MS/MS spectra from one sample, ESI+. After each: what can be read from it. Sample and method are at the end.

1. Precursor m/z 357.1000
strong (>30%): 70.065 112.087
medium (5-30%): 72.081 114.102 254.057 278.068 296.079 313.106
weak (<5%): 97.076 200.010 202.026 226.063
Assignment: By mass alone: 72.081 C4H10N+, 70.065 C4H8N+. Often a marker: 70.065 (proline immonium); isomers are possible. Formula: undetermined. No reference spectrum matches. Retention time: 1.8 min.

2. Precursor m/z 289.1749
strong (>30%): 86.097 [C5H12N+] 146.118 [C7H16NO2+] 176.092 [C7H14NO4+]
medium (5-30%): 72.081 [C4H10N+] 84.044 [C4H6NO+] 86.060 [C4H8NO+] 98.060 [C5H8NO+] 115.087 [C5H11N2O+] 116.071 [C5H10NO2+] 126.055 [C6H8NO2+] 129.102 [C6H13N2O+] 132.102 [C6H14NO2+] 144.066 [C6H10NO3+] 149.096 [C10H13O+] 158.081 [C7H12NO3+] 172.133 [C9H18NO2+] 252.159 289.178 [precursor]
Assignment: Ion C13H25N2O5+, likely [M+H]+ of C13H24N2O5; structure open. Likely class: Carboxylic acids and derivatives. Retention time: 1.8 min.

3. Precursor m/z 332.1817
strong (>30%): 86.097 [C5H12N+] 146.118 [C7H16NO2+] 149.060 [C9H9O2+] 159.076 [C6H11N2O3+]
medium (5-30%): 72.081 [C4H10N+] 84.045 [C4H6NO+] 102.055 [C4H8NO2+] 128.071 [C6H10NO2+] 141.066 [C6H9N2O2+] 173.128 [C8H17N2O2+] 187.071 [C7H11N2O4+] 201.123 [C9H17N2O3+] 254.150 [C12H20N3O3+]
weak (<5%): 87.100 115.087 [C5H11N2O+] 132.102 [C6H14NO2+] 169.061 [C7H9N2O3+] 217.155 [C10H21N2O3+]
Assignment: Best ion formula, uncertain: C14H26N3O6+. Retention time: 1.8 min.

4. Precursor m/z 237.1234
strong (>30%): 120.081 [C8H10N+] 177.102 [C10H13N2O+] 180.102 [C10H14NO2+]
medium (5-30%): 87.044 [C4H7O2+] 172.979
weak (<5%): 181.106 237.124 [precursor]
Assignment: [M+H]+ of C12H16N2O3; probably methyl (2S)-2-[(2-aminoacetyl)amino]-3-phenylpropanoate, COC(=O)C(Cc1ccccc1)NC(=O)CN or a near isomer. Likely class: Carboxylic acids and derivatives. Retention time: 1.8 min.
Possible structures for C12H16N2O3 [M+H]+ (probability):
  methyl (2S)-2-[(2-aminoacetyl)amino]-3-phenylpropanoate, COC(=O)C(Cc1ccccc1)NC(=O)CN, p=0.74
  other, p=0.26

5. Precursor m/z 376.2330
strong (>30%): 236.149 [C10H22NO5+] 376.234 [precursor]
medium (5-30%): 58.066 [C3H8N+] 95.085 [C7H11+] 144.102 [C7H14NO2+] 243.087 358.222 [C18H32NO6+]
weak (<5%): 86.097 [C5H12N+] 162.113 [C7H16NO3+] 237.153
Assignment: Tentatively the lipid LDGTS 8:1;O (C18H33NO7, [M+H]+). Retention time: 1.8 min.

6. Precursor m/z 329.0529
strong (>30%): 84.045 [C4H6NO+] 86.060 [C4H8NO+] 89.060 [C4H9O2+] 130.050 [C5H8NO3+] 200.011 [C8H7ClNO3+] 238.026 [C11H9ClNO3+] 266.021 [C12H9ClNO4+] 269.136 312.025 [C13H11ClNO6+] 329.054 [precursor]
medium (5-30%): 70.065 [C4H8N+] 73.029 [C3H5O2+] 86.097 133.086 240.043 [C11H11ClNO3+] 283.049 [C12H12ClN2O4+] 283.175 284.031 [C12H11ClNO5+]
Assignment: Best ion formula, uncertain: C13H14ClN2O6+. Retention time: 1.8 min.

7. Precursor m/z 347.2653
strong (>30%): 72.081 [C4H10N+] 132.102 [C6H14NO2+] 143.118 [C7H15N2O+] 171.113 [C8H15N2O2+]
medium (5-30%): 86.096 [C5H12N+] 146.118 [C7H16NO2+] 155.082 [C7H11N2O2+] 187.108 [C8H15N2O3+] 302.207 [C14H28N3O4+]
weak (<5%): 203.138 270.180
Assignment: Best ion formula, uncertain: C16H35N4O4+. Another ion of the same compound would help confirm this. Retention time: 1.8 min.

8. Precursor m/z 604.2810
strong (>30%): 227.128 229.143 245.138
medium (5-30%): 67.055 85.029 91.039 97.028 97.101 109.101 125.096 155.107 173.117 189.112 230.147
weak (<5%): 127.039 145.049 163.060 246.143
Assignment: By mass alone: 109.101 C8H13+, 97.101 C7H13+, 91.039 C3H7O3+, 85.029 C4H5O2+, 67.055 C5H7+. Formula: undetermined. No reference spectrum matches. Retention time: 1.8 min.

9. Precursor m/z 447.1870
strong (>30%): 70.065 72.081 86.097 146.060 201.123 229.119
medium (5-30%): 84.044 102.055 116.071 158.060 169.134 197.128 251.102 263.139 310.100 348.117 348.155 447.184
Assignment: By mass alone: 169.134 C9H17N2O+, 116.071 C5H10NO2+, 102.055 C4H8NO2+, 86.097 C5H12N+, 84.044 C4H6NO+, 72.081 C4H10N+, 70.065 C4H8N+. Often a marker: 86.097 (leucine or isoleucine immonium), 70.065 (proline immonium); isomers are possible. Candidate ion formulas, none certain: C21H27N4O7+ (97% of fragment height). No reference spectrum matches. Retention time: 1.9 min.

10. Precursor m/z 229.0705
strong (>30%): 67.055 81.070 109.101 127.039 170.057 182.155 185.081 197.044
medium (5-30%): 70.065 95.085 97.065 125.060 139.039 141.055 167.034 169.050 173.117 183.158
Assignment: Neutral losses: CH4O to 197.044, CO2 to 185.081. By mass alone: 95.085 C7H11+, 81.070 C6H9+, 70.065 C4H8N+, 67.055 C5H7+. Often a marker: 70.065 (proline immonium); isomers are possible. Formula: undetermined. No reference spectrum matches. Retention time: 1.9 min.

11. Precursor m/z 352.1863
strong (>30%): 72.081 [C4H10N+] 159.113 [C7H15N2O2+]
medium (5-30%): 87.055 [C3H7N2O+] 114.092 [C6H12NO+] 120.081 [C8H10N+] 136.076 [C8H10NO+] 166.086 [C9H12NO2+] 187.108 [C8H15N2O3+] 221.128 [C12H17N2O2+] 352.185 [precursor]
weak (<5%): 60.045 [C2H6NO+] 132.102 180.102 [C10H14NO2+]
Assignment: [M+H]+ of C17H25N3O5; a weak lead is Val-Ser-Phe, CC(C)C(N)C(=O)NC(CO)C(=O)NC(Cc1ccccc1)C(=O)O or something close to it. Likely class: Polypeptides. Retention time: 1.9 min.
Possible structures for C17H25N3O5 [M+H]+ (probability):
  Val-Ser-Phe, CC(C)C(N)C(=O)NC(CO)C(=O)NC(Cc1ccccc1)C(=O)O, p=0.68
  Ser-Val-Phe, CC(C)C(NC(=O)C(N)CO)C(=O)NC(Cc1ccccc1)C(=O)O, p=0.04
  other, p=0.28

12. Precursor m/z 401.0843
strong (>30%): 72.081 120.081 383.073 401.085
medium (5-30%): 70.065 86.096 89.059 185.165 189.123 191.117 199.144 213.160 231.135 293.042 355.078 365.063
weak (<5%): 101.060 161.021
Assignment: Neutral losses: H2O to 383.073, 2 H2O to 365.063, CH2O2 to 355.078. By mass alone: 120.081 C8H10N+, 89.059 C4H9O2+, 86.096 C5H12N+, 72.081 C4H10N+, 70.065 C4H8N+. Often a marker: 120.081 (phenylalanine immonium), 86.096 (leucine or isoleucine immonium), 70.065 (proline immonium); isomers are possible. Formula: undetermined. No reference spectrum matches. Retention time: 1.9 min.

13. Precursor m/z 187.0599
strong (>30%): 127.039 [C6H7O3+]
medium (5-30%): 69.034 [C4H5O+] 84.960 88.022 99.044 [C5H7O2+] 111.081 116.952 117.960 118.968 119.975 125.096 134.962 153.091 163.964
weak (<5%): 55.935 83.086 85.029 [C4H5O2+] 163.940
Assignment: Ion C8H11O5+, likely [M+H]+ of C8H10O5; structure open. Retention time: 1.9 min.

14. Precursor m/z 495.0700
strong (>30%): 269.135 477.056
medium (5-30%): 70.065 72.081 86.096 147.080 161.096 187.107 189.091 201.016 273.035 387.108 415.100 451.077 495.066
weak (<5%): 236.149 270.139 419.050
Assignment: By mass alone: 86.096 C5H12N+, 72.081 C4H10N+, 70.065 C4H8N+. Often a marker: 86.096 (leucine or isoleucine immonium), 70.065 (proline immonium); isomers are possible. Formula: undetermined. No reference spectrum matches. Retention time: 1.9 min.

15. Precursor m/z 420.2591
strong (>30%): 236.149 [C10H22NO5+] 420.259 [precursor]
medium (5-30%): 70.066 [C4H8N+] 86.096 [C5H12N+] 120.081 [C8H10N+] 144.102 [C7H14NO2+] 146.060 [C9H8NO+] 402.250 [C20H36NO7+]
weak (<5%): 58.066 72.081 142.123 [C8H16NO+] 162.076 236.172
Assignment: Best ion formula, uncertain: C20H38NO8+. Retention time: 1.9 min.

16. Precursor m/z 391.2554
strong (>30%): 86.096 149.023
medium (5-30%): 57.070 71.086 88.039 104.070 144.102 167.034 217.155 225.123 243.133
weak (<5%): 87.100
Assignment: By mass alone: 104.070 C4H10NO2+, 88.039 C3H6NO2+, 86.096 C5H12N+, 71.086 C5H11+, 57.070 C4H9+. Often a marker: 86.096 (leucine or isoleucine immonium); isomers are possible. Formula: undetermined. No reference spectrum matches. Retention time: 2.0 min.

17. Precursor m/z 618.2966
strong (>30%): 229.143 [C12H21O4+]
medium (5-30%): 67.054 [C5H7+] 97.028 [C5H5O2+] 109.101 [C8H13+] 155.107 [C9H15O2+] 173.117 [C9H17O3+] 257.138 [C13H21O5+] 371.170
weak (<5%): 85.028 127.039 [C6H7O3+] 230.147
Assignment: Ion C25H48NO16+, likely [M+NH4]+ of C25H44O16; structure open. Retention time: 2.0 min.

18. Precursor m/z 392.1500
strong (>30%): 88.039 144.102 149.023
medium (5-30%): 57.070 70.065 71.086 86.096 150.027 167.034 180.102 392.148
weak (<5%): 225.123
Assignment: By mass alone: 88.039 C3H6NO2+, 86.096 C5H12N+, 71.086 C5H11+, 70.065 C4H8N+, 57.070 C4H9+. Often a marker: 86.096 (leucine or isoleucine immonium), 70.065 (proline immonium); isomers are possible. Formula: undetermined. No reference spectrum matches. Retention time: 2.0 min.

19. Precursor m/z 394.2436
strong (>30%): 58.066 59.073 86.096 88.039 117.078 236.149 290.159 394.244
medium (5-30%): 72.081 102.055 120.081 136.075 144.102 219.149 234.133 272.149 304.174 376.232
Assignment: Neutral losses: H2O to 376.232. Candidate ion formulas, none certain: C18H36NO8+ (92% of fragment height). Assuming C18H36NO8+: fragment formulas: 376.232 C18H34NO7+, 304.174 C14H26NO6+, 290.159 C13H24NO6+, 236.149 C10H22NO5+, 234.133 C10H20NO5+, 144.102 C7H14NO2+, 136.075 C8H10NO+, 120.081 C8H10N+, 102.055 C4H8NO2+, 88.039 C3H6NO2+, 86.096 C5H12N+, 72.081 C4H10N+, 58.066 C3H8N+. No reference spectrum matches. Retention time: 2.0 min.

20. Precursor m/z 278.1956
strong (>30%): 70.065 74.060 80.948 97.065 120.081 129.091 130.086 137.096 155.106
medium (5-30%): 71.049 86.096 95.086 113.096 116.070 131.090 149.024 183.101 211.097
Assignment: By mass alone: 120.081 C8H10N+, 116.070 C5H10NO2+, 95.086 C7H11+, 86.096 C5H12N+, 74.060 C3H8NO+, 70.065 C4H8N+. Often a marker: 120.081 (phenylalanine immonium), 70.065 (proline immonium); isomers are possible. Candidate ion formulas, none certain: C13H28NO5+ (77% of fragment height). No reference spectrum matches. Retention time: 2.0 min.

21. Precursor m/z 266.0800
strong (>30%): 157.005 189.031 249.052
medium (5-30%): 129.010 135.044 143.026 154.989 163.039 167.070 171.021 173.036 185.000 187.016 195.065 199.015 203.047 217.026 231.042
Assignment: Reads as metal adduct ion. Retention time: 2.0 min.

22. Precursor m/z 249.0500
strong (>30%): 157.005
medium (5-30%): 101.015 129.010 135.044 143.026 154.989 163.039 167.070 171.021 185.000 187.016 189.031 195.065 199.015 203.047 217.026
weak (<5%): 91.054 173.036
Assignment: Probably not a sample metabolite as such: calcium adduct ion, CaC5H13N4O5+. Retention time: 2.1 min.

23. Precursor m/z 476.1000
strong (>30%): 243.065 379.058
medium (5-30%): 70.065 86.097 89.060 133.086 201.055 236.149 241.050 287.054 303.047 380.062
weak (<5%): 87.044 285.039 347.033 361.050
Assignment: By mass alone: 89.060 C4H9O2+, 86.097 C5H12N+, 70.065 C4H8N+. Formula: undetermined. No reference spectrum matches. Retention time: 2.1 min.

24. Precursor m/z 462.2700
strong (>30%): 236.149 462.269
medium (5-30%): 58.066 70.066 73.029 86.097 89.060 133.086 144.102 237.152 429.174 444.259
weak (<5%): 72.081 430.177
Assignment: Neutral losses: H2O to 444.259. Candidate ion formulas, none certain: C22H40NO9+ (83% of fragment height). Top candidate: [M+H]+ of C22H39NO9. Assuming C22H40NO9+: main product ions: 444.259 C22H38NO8+, 236.149 C10H22NO5+, 144.102 C7H14NO2+, 133.086 C6H13O3+, 89.060 C4H9O2+, 86.097 C5H12N+, 73.029 C3H5O2+, 72.081 C4H10N+, 70.066 C4H8N+, 58.066 C3H8N+. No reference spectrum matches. Retention time: 2.1 min.

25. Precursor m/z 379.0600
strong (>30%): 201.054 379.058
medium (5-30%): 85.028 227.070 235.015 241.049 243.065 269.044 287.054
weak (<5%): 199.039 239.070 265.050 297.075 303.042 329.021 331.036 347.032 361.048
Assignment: By mass alone: 85.028 C4H5O2+. Candidate ion formulas, none certain: C16H15N2O7S+ (97% of fragment height). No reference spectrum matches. Retention time: 2.1 min.

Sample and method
Source given for the study: environmental samples
Mass spectrometer: Q Exactive
Preparation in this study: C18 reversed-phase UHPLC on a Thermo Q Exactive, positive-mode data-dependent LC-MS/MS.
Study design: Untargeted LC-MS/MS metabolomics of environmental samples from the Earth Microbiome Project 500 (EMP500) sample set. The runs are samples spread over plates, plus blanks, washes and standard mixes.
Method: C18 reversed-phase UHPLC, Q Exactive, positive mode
Dataset: EMP 500 Metabolomics
